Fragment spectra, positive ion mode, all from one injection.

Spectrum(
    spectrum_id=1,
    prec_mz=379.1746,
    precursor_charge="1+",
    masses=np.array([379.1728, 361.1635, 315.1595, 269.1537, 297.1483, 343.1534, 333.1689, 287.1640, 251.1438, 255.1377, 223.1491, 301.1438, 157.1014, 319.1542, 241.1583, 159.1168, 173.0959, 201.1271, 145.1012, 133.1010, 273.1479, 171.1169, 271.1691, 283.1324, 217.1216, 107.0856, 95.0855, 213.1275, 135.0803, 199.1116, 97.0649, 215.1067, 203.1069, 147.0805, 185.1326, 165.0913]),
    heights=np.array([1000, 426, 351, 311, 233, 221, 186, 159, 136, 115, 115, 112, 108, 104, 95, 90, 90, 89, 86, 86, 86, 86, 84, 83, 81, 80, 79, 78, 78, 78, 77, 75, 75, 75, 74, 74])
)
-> Precursor loses H2O to 361.1635, 2 H2O to 343.1534, CH2O2 to 333.1689, CH2O2 + H2O to 315.1595. Low-mass fragments fit 171.1169 C13H15+, 165.0913 C10H13O2+, 159.1168 C12H15+, 157.1014 C12H13+, 145.1012 C11H13+, 135.0803 C9H11O+, 133.1010 C10H13+, 107.0856 C8H11+, 97.0649 C6H9O+, 95.0855 C7H11+. Eluted at 385 s.

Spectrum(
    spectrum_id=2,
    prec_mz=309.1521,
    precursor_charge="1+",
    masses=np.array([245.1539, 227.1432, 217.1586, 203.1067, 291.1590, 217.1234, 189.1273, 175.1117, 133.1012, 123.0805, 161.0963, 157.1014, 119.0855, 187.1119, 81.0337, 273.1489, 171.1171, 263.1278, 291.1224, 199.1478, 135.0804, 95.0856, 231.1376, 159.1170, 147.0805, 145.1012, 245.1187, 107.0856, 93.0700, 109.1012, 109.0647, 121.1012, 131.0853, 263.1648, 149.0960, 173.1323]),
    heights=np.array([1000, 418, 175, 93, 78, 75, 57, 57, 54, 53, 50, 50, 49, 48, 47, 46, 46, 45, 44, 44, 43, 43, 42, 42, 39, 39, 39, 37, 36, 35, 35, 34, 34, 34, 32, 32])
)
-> Candidate ion formulas, none certain: C17H25O3S+ 0.73. Under C17H25O3S+: peaks explained: 273.1489 C17H21O3+, 245.1539 C16H21O2+, 231.1376 C15H19O2+, 227.1432 C16H19O+, 217.1586 C15H21O+, 203.1067 C13H15O2+, 199.1478 C15H19+, 189.1273 C13H17O+, 187.1119 C13H15O+, 175.1117 C12H15O+, 171.1171 C13H15+, 161.0963 C11H13O+, 159.1170 C12H15+, 157.1014 C12H13+, 135.0804 C9H11O+, 133.1012 C10H13+, 119.0855 C9H11+, 95.0856 C7H11+, 81.0337 C5H5O+. Eluted at 391 s.

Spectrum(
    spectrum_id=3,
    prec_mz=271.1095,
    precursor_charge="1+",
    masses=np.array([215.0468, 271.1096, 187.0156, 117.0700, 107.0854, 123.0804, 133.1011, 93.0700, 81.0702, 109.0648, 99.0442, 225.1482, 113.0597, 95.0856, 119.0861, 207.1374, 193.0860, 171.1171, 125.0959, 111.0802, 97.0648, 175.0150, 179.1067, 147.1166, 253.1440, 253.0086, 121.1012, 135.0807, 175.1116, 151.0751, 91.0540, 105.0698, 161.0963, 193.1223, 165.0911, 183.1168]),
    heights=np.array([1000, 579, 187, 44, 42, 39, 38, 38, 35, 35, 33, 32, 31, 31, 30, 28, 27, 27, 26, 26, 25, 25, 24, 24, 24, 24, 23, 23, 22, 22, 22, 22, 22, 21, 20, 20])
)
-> Likely formula C13H19O4P ([M+H]+, ion C13H20O4P+). Eluted at 395 s.
Assigned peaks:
  271.1096: C13H20O4P+ (precursor)
  215.0468: C9H12O4P+ loss of C4H8
  187.0156: C7H8O4P+ loss of C6H12
  117.0700: C9H9+ loss of C4H11O4P
  107.0854: C8H11+ loss of C5H9O4P

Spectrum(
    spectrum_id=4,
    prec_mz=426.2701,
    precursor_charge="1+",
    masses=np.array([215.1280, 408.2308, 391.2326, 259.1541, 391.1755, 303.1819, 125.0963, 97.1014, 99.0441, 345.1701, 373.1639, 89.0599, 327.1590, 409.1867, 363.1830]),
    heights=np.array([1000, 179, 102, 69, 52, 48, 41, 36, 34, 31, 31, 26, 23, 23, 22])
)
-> Likely formula C19H36O9 ([M+NH4]+, ion C19H40NO9+). Eluted at 382 s.
Candidates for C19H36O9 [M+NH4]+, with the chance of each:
  O=C(O)CCCCCCCC(=O)OCCOCCOCCOCCOCCO (in silico), p=0.16
  not listed, p=0.84
Assigned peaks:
  391.2326: C19H35O8+ loss of H2O + NH3
  215.1280: C11H19O4+
  125.0963: C8H13O+

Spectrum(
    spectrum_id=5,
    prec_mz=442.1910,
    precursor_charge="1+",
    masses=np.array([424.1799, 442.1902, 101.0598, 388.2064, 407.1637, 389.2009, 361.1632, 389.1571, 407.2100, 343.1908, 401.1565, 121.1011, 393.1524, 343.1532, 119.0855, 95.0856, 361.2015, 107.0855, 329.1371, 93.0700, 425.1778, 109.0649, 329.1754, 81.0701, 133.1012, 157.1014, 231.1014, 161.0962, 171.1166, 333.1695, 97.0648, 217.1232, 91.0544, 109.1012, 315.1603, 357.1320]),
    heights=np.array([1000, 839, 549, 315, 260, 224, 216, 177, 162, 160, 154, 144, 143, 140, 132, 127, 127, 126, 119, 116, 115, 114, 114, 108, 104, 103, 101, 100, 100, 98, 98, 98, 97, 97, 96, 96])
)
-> Precursor loses H2O to 424.1799. Low-mass fragments fit 171.1166 C13H15+, 157.1014 C12H13+, 133.1012 C10H13+, 121.1011 C9H13+, 119.0855 C9H11+, 109.1012 C8H13+, 109.0649 C7H9O+, 107.0855 C8H11+, 101.0598 C5H9O2+, 97.0648 C6H9O+, 95.0856 C7H11+, 93.0700 C7H9+, 91.0544 C7H7+, 81.0701 C6H9+. Eluted at 403 s.

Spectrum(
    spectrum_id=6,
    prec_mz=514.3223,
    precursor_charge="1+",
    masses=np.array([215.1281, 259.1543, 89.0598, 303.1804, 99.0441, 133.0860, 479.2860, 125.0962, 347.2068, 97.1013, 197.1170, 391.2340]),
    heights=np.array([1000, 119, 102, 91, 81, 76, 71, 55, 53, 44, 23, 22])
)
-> Likely formula C23H44O11 ([M+NH4]+, ion C23H48NO11+). Eluted at 396 s.
Candidates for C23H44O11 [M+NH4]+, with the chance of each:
  O=C(O)CCCCCCCC(=O)OCCOCCOCCOCCOCCOCCOCCO (in silico), p=0.15
  O=C(CCCCCCCC(=O)OCCOCCOCCOCCO)OCCOCCOCCO (in silico), p=0.07
  not listed, p=0.78
Assigned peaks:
  479.2860: C23H43O10+ loss of H2O + NH3
  259.1543: C13H23O5+
  215.1281: C11H19O4+
  133.0860: C6H13O3+
  125.0962: C8H13O+
  99.0441: C5H7O2+
  97.1013: C7H13+
  89.0598: C4H9O2+

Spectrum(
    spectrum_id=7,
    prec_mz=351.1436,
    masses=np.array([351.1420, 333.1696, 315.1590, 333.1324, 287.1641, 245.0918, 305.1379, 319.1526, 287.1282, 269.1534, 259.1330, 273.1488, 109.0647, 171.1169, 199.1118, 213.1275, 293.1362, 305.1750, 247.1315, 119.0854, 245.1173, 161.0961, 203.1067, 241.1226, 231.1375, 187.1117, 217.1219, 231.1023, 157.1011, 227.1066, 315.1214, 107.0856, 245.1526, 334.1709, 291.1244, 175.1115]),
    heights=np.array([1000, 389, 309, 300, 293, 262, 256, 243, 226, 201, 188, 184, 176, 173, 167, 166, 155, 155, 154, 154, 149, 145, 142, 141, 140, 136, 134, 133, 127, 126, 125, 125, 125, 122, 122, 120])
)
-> Likely formula C18H22O7 ([M+H]+, ion C18H23O7+). Eluted at 366 s.
Assigned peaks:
  351.1420: C18H23O7+ (precursor)
  333.1324: C18H21O6+ loss of H2O
  305.1379: C17H21O5+ loss of CH2O2
  287.1282: C17H19O4+ loss of CH2O2 + H2O
  273.1488: C17H21O3+ loss of CH2O4
  259.1330: C16H19O3+ loss of C2H4O4
  245.1173: C15H17O3+ loss of C3H6O4
  241.1226: C16H17O2+ loss of C2H6O5
  231.1375: C15H19O2+ loss of C3H4O5
  231.1023: C14H15O3+ loss of C4H8O4
  227.1066: C15H15O2+ loss of C3H8O5
  217.1219: C14H17O2+ loss of C4H6O5
  213.1275: C15H17O+ loss of C3H6O6
  203.1067: C13H15O2+ loss of C5H8O5
  199.1118: C14H15O+ loss of C4H8O6
  187.1117: C13H15O+ loss of C5H8O6
  175.1115: C12H15O+ loss of C6H8O6
  171.1169: C13H15+ loss of C5H8O7
  161.0961: C11H13O+ loss of C7H10O6
  157.1011: C12H13+ loss of C6H10O7
  119.0854: C9H11+
  109.0647: C7H9O+
  107.0856: C8H11+

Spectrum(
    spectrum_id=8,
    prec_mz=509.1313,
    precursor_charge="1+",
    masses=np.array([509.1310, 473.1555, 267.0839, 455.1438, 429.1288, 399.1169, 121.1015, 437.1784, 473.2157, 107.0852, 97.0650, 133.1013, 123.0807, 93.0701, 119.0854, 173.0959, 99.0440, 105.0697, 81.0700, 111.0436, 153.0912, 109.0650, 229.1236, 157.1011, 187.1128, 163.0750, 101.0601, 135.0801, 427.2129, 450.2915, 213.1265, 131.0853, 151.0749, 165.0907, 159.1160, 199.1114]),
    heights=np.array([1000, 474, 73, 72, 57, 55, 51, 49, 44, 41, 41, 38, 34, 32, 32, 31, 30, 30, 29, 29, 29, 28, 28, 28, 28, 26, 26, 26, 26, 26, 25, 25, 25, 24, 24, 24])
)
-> Precursor loses HCl to 473.1555. Low-mass fragments fit 157.1011 C12H13+, 153.0912 C9H13O2+, 135.0801 C9H11O+, 133.1013 C10H13+, 131.0853 C10H11+, 121.1015 C9H13+, 119.0854 C9H11+, 109.0650 C7H9O+, 107.0852 C8H11+, 105.0697 C8H9+, 101.0601 C5H9O2+, 99.0440 C5H7O2+, 97.0650 C6H9O+, 93.0701 C7H9+, 81.0700 C6H9+. Eluted at 416 s.

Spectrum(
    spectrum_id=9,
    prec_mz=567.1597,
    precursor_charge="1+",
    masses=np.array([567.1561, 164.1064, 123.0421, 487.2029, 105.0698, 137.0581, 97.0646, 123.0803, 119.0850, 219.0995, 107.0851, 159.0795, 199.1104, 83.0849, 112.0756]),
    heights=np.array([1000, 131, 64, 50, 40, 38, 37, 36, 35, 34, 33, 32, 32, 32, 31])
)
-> Precursor loses SO3 to 487.2029. Low-mass fragments fit 112.0756 C6H10NO+, 107.0851 C8H11+, 105.0698 C8H9+, 97.0646 C6H9O+. Eluted at 401 s.

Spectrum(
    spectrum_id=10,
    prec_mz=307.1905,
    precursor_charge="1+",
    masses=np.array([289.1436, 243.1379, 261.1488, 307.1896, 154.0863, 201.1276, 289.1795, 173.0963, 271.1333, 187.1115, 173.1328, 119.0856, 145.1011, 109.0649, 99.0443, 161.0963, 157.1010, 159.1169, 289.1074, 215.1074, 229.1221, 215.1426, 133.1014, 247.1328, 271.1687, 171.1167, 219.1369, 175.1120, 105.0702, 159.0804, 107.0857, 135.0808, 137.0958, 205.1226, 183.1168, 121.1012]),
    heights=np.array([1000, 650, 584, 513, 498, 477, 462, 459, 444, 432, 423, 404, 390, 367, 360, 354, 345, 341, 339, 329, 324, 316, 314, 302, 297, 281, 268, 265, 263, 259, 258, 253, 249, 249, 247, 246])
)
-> Ion formula C18H27O4+; adduct and structure open. Eluted at 365 s.
Assigned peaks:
  307.1896: C18H27O4+ (precursor)
  289.1795: C18H25O3+ loss of H2O
  271.1687: C18H23O2+ loss of 2 H2O
  261.1488: C16H21O3+ loss of C2H6O
  247.1328: C15H19O3+ loss of C3H8O
  243.1379: C16H19O2+ loss of C2H8O2
  229.1221: C15H17O2+ loss of C3H10O2
  215.1426: C15H19O+ loss of C3H8O3
  205.1226: C13H17O2+ loss of C5H10O2
  201.1276: C14H17O+ loss of C4H10O3
  187.1115: C13H15O+ loss of C5H12O3
  175.1120: C12H15O+ loss of C6H12O3
  173.1328: C13H17+ loss of C5H10O4
  173.0963: C12H13O+ loss of C6H14O3
  171.1167: C13H15+ loss of C5H12O4
  161.0963: C11H13O+ loss of C7H14O3
  159.1169: C12H15+ loss of C6H12O4
  159.0804: C11H11O+ loss of C7H16O3
  157.1010: C12H13+ loss of C6H14O4
  145.1011: C11H13+ loss of C7H14O4
  137.0958: C9H13O+ loss of C9H14O3
  135.0808: C9H11O+ loss of C9H16O3
  133.1014: C10H13+ loss of C8H14O4
  121.1012: C9H13+ loss of C9H14O4
  119.0856: C9H11+ loss of C9H16O4
  109.0649: C7H9O+ loss of C11H18O3
  107.0857: C8H11+
  105.0702: C8H9+
  99.0443: C5H7O2+

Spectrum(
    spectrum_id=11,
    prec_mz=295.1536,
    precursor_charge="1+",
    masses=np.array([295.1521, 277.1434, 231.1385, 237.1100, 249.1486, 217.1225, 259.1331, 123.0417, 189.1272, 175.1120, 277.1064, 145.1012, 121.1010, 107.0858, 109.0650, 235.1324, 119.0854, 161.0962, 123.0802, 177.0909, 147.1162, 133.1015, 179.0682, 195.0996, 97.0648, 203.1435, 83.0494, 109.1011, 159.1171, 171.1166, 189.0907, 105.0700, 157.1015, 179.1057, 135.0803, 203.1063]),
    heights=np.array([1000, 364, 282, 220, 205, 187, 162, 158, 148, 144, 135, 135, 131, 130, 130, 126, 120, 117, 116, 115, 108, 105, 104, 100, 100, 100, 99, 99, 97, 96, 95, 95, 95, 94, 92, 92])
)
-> Precursor loses H2O to 277.1434, 2 H2O to 259.1331, CH2O2 to 249.1486, CH2O2 + H2O to 231.1385. Low-mass fragments fit 171.1166 C13H15+, 159.1171 C12H15+, 157.1015 C12H13+, 145.1012 C11H13+, 135.0803 C9H11O+, 133.1015 C10H13+, 121.1010 C9H13+, 119.0854 C9H11+, 109.1011 C8H13+, 109.0650 C7H9O+, 107.0858 C8H11+, 105.0700 C8H9+, 97.0648 C6H9O+, 83.0494 C5H7O+. Eluted at 387 s.

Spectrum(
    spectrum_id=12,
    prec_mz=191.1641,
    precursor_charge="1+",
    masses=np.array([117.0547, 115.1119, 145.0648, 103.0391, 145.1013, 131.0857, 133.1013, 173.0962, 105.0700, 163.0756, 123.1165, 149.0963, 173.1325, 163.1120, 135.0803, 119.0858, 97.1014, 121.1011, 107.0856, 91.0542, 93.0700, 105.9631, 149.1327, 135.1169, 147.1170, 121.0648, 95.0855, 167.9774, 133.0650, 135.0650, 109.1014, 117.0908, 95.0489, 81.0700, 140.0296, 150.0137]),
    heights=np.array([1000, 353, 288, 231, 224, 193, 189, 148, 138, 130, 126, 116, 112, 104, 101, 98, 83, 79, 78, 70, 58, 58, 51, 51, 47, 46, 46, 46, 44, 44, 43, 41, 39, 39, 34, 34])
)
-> Best ion formula, uncertain: C10H23O3+. Some main peaks are unassigned, so the spectrum may be mixed. Eluted at 416 s.

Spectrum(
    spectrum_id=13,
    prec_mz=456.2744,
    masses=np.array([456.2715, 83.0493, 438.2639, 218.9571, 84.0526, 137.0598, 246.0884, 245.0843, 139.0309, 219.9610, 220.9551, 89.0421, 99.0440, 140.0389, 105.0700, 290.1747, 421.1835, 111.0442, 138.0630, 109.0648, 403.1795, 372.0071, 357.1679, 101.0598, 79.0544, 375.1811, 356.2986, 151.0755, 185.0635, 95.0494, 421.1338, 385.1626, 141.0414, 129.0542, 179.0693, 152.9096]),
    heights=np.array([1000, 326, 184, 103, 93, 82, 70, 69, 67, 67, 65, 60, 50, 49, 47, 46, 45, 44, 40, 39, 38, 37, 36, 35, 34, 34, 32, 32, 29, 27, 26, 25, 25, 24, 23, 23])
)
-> Precursor loses H2O to 438.2639. Low-mass fragments fit 151.0755 C9H11O2+, 137.0598 C8H9O2+, 129.0542 C6H9O3+, 111.0442 C6H7O2+, 109.0648 C7H9O+, 105.0700 C8H9+, 101.0598 C5H9O2+, 99.0440 C5H7O2+, 95.0494 C6H7O+, 83.0493 C5H7O+, 79.0544 C6H7+. Eluted at 359 s.

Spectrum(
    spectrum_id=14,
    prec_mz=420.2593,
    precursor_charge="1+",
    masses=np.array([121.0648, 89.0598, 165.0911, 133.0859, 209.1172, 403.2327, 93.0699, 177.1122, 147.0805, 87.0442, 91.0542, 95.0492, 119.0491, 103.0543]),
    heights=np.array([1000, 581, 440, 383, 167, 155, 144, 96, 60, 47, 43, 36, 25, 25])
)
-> Likely OCCOCCOCCOCCOCCOCCOCCOc1ccccc1 (C20H34O8, [M+NH4]+). Class: Phenol ethers. Eluted at 405 s.
Candidates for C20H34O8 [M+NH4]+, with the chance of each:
  OCCOCCOCCOCCOCCOCCOCCOc1ccccc1, p=0.78
  not listed, p=0.22
Assigned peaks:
  403.2327: C20H35O8+ loss of NH3
  209.1172: C12H17O3+ (piece *CCOCCOCCOc1ccccc1)
  177.1122: C8H17O4+ (piece *CCOCCOCCOCCO)
  165.0911: C10H13O2+ (piece *CCOCCOc1ccccc1)
  147.0805: C10H11O+
  133.0859: C6H13O3+ (piece *CCOCCOCCO)
  121.0648: C8H9O+ (piece *CCOc1ccccc1)
  93.0699: C7H9+
  91.0542: C7H7+
  89.0598: C4H9O2+ (piece *CCOCCO)
  87.0442: C4H7O2+

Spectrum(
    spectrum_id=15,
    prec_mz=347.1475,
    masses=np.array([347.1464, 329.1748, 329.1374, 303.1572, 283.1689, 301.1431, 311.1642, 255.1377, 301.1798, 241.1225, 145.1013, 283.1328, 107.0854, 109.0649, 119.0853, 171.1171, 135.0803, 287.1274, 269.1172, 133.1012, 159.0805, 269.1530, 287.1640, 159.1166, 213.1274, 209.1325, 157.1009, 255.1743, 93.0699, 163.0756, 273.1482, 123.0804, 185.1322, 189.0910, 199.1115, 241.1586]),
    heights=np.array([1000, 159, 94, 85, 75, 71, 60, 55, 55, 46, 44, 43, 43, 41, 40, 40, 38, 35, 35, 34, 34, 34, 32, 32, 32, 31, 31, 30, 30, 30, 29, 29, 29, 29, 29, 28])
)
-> Precursor loses H2O to 329.1374, CO2 to 303.1572, CH2O2 to 301.1431, C2H4O2 to 287.1274. Low-mass fragments fit 171.1171 C13H15+, 159.1166 C12H15+, 157.1009 C12H13+, 145.1013 C11H13+, 135.0803 C9H11O+, 133.1012 C10H13+, 119.0853 C9H11+, 109.0649 C7H9O+, 107.0854 C8H11+, 93.0699 C7H9+. Eluted at 403 s.

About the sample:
Source given for the study: environmental samples
MS platform: Q Exactive
Preparation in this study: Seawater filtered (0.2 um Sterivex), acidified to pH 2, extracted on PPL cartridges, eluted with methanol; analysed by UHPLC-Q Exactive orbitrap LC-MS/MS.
Setting: dark incubation experiment
Extract: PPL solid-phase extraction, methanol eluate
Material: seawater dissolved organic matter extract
Time: initial
Project: Non-targeted Environmental Metabolomics of Marine DOM - EXPORTS 2018
Keywords: Metabolomics, DOM, Marine DOM, Phytoplankton
